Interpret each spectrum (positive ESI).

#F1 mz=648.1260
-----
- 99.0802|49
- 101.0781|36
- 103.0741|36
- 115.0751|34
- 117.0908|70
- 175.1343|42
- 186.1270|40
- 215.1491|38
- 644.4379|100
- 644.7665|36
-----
Small ions: 117.0908 C6H13O2+, 115.0751 C6H11O2+, 99.0802 C6H11O+. Elutes at 552 s.

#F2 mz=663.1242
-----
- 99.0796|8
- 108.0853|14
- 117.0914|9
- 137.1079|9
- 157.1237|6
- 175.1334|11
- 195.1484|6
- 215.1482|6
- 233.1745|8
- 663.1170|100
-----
Small ions: 117.0914 C6H13O2+. Elutes at 552 s.

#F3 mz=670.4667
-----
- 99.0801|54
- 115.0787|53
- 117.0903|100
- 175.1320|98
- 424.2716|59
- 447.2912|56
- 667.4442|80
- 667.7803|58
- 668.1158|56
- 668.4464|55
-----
Small ions: 99.0801 C6H11O+. Elutes at 553 s.

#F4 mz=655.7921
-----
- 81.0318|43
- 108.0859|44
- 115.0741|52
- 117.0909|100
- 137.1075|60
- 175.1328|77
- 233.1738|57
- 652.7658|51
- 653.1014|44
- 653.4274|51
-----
Small ions: 137.1075 C8H13N2+, 117.0909 C6H13O2+. Elutes at 553 s.

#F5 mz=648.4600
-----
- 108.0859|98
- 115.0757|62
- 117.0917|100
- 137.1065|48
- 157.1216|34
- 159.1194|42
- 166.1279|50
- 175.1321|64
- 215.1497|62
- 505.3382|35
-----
Small ions: 137.1065 C8H13N2+, 115.0757 C6H11O2+. Elutes at 554 s.

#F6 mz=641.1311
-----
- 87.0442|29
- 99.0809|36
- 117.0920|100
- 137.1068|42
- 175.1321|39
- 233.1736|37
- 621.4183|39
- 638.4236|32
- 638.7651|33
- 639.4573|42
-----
Small ions: 137.1068 C8H13N2+, 99.0809 C6H11O+, 87.0442 C4H7O2+. Elutes at 555 s.

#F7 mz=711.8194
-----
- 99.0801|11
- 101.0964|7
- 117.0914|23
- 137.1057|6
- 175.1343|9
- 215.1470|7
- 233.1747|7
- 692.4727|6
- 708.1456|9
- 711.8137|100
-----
Small ions: 117.0914 C6H13O2+, 101.0964 C6H13O+, 99.0801 C6H11O+. Elutes at 555 s.

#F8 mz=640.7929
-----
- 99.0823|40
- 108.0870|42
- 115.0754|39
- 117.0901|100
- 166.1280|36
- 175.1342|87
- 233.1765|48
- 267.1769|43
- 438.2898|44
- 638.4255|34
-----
Small ions: 115.0754 C6H11O2+. Elutes at 555 s.

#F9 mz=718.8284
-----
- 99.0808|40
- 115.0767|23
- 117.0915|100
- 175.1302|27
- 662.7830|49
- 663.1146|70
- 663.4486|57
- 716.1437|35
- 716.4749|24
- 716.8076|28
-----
Small ions: 117.0915 C6H13O2+, 99.0808 C6H11O+. Elutes at 555 s.

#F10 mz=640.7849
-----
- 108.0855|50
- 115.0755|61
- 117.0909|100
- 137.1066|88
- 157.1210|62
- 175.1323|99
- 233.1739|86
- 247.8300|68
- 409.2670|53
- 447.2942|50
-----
Small ions: 137.1066 C8H13N2+, 117.0909 C6H13O2+, 115.0755 C6H11O2+. Elutes at 556 s.

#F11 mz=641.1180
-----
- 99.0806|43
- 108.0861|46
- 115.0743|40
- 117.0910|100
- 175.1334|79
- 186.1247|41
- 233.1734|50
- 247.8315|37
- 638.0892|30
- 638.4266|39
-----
Small ions: 117.0910 C6H13O2+, 99.0806 C6H11O+. Elutes at 557 s.

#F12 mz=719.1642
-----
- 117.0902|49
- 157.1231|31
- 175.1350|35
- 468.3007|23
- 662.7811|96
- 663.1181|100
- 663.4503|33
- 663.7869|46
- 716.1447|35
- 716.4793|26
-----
Ion formula probably C36H31O16+. A better scan would help confirm this. Much of the strong signal is not assigned to this ion. Elutes at 557 s.

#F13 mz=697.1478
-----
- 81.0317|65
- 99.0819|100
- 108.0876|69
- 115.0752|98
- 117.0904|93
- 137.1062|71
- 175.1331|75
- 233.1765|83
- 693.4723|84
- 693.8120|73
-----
Small ions: 115.0752 C6H11O2+. Elutes at 558 s.

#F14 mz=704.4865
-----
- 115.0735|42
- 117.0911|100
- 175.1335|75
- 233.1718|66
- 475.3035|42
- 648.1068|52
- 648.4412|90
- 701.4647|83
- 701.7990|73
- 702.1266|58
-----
Small ions: 117.0911 C6H13O2+. Elutes at 558 s.

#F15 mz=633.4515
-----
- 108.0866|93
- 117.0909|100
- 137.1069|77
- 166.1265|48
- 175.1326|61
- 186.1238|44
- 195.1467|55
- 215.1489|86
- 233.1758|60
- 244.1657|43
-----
Small ions: 137.1069 C8H13N2+, 117.0909 C6H13O2+. Elutes at 559 s.

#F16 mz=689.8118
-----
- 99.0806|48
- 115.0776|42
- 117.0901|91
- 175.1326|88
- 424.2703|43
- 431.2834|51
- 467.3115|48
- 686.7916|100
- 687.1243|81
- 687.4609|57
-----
Small ions: 99.0806 C6H11O+. Elutes at 561 s.

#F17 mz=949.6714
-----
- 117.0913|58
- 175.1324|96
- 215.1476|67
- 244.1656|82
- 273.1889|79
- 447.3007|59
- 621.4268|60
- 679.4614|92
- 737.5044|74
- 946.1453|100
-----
Small ions: 117.0913 C6H13O2+. Elutes at 561 s.

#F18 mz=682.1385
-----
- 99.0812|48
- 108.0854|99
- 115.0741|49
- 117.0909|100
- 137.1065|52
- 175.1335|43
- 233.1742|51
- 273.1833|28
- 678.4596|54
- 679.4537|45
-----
Small ions: 137.1065 C8H13N2+, 117.0909 C6H13O2+. Elutes at 562 s.

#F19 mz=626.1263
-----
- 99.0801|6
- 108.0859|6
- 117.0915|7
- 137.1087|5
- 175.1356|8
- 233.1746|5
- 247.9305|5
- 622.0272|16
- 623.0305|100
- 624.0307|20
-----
Small ions: 117.0915 C6H13O2+, 99.0801 C6H11O+. Elutes at 562 s.

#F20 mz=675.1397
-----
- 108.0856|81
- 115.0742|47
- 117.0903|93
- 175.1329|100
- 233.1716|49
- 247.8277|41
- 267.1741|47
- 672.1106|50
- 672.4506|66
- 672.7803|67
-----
Unassigned. Elutes at 564 s.

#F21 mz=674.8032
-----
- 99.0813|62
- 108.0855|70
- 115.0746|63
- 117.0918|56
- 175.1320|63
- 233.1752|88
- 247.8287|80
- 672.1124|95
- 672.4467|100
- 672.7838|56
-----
Unknown. Elutes at 565 s.

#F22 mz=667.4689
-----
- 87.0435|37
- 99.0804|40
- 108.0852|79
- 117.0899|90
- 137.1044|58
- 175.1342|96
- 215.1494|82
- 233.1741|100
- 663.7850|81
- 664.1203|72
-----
Small ions: 99.0804 C6H11O+, 87.0435 C4H7O2+. Elutes at 566 s.

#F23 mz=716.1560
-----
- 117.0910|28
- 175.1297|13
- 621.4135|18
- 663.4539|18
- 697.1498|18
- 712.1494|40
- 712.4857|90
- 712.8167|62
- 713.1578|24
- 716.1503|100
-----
Small ions: 117.0910 C6H13O2+. Elutes at 567 s.

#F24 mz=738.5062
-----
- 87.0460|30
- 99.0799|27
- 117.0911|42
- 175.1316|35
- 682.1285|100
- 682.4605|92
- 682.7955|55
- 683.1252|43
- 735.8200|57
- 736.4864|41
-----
Ion formula probably C41H73NO8P+. Elutes at 567 s.

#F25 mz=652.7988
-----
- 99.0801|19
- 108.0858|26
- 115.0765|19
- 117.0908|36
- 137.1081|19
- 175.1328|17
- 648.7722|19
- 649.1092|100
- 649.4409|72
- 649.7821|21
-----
Small ions: 117.0908 C6H13O2+. Elutes at 568 s.

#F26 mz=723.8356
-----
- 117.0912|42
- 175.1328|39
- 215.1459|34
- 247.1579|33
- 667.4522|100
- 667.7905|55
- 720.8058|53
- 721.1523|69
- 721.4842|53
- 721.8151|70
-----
Small ions: 117.0912 C6H13O2+. Elutes at 568 s.

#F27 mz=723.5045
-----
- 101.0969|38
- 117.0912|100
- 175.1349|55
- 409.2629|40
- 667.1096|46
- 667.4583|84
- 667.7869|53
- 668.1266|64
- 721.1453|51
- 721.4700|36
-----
Small ions: 117.0912 C6H13O2+. Elutes at 569 s.

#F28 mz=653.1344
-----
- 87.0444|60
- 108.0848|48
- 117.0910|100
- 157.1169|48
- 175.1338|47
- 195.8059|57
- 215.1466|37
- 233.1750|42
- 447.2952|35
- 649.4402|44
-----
Small ions: 117.0910 C6H13O2+, 87.0444 C4H7O2+. Elutes at 570 s.

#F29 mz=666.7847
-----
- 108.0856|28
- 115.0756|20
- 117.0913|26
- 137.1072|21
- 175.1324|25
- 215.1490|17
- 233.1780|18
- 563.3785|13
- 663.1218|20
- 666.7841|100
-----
Small ions: 137.1072 C8H13N2+, 117.0913 C6H13O2+, 115.0756 C6H11O2+. Elutes at 571 s.

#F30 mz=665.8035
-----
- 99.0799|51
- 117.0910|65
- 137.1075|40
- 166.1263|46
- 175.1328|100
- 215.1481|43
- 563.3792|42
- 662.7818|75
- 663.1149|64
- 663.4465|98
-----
Small ions: 137.1075 C8H13N2+, 117.0910 C6H13O2+. Elutes at 571 s.
